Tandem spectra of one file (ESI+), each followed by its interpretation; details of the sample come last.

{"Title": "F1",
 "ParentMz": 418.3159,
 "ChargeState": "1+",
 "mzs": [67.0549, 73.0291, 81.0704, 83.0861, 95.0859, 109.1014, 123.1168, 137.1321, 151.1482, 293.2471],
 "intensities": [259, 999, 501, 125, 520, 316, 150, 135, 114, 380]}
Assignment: C22H44NO6+; most likely C22H40O6 as [M+NH4]+. No structure assigned. Retention 6.1 min.
Peak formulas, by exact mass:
- 67.0549 C5H7+
- 73.0291 C3H5O2+
- 81.0704 C6H9+
- 83.0861 C6H11+
- 95.0859 C7H11+
- 109.1014 C8H13+
- 123.1168 C9H15+
- 137.1321 C10H17+
- 151.1482 C11H19+
- 293.2471 C19H33O2+

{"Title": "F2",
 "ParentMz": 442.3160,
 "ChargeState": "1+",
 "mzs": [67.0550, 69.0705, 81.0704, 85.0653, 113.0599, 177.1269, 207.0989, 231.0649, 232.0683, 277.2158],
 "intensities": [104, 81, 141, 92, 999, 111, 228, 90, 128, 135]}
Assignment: Ion formula probably C24H44NO6+. Retention 6.1 min.
Peak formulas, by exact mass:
- 67.0550 C5H7+
- 69.0705 C5H9+
- 81.0704 C6H9+
- 85.0653 C5H9O+
- 113.0599 C6H9O2+
- 177.1269 C12H17O+
- 277.2158 C18H29O2+

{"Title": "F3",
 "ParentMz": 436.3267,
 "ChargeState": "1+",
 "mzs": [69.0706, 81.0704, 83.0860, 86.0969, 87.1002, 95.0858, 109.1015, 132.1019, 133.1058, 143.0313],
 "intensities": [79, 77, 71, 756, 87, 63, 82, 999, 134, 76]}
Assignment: Ion formula probably C22H46NO7+. This ion alone may not settle the call. Retention 6.1 min.
Peak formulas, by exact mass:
- 69.0706 C5H9+
- 81.0704 C6H9+
- 83.0860 C6H11+
- 86.0969 C5H12N+
- 95.0858 C7H11+
- 109.1015 C8H13+
- 132.1019 C6H14NO2+

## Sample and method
Listed for the study as a whole: Alternaria sp. CIGOM4, Penicillium echinulatum CONTIG4, Biatriospora sp. CIGOM2, Penicillium sp. CIGOM10
Mass spectrometer: Q Exactive Plus
Sample metadata: extract: methanol-chloroform 1:1, defatted with hexane; material: fungal solid rice culture extract
Dataset: SELECTED DEEP SEA SEDIMENT FUNGI CIGOM 20211012
Tags: marine fungi, deep-sea sediments, metabolomics
MassIVE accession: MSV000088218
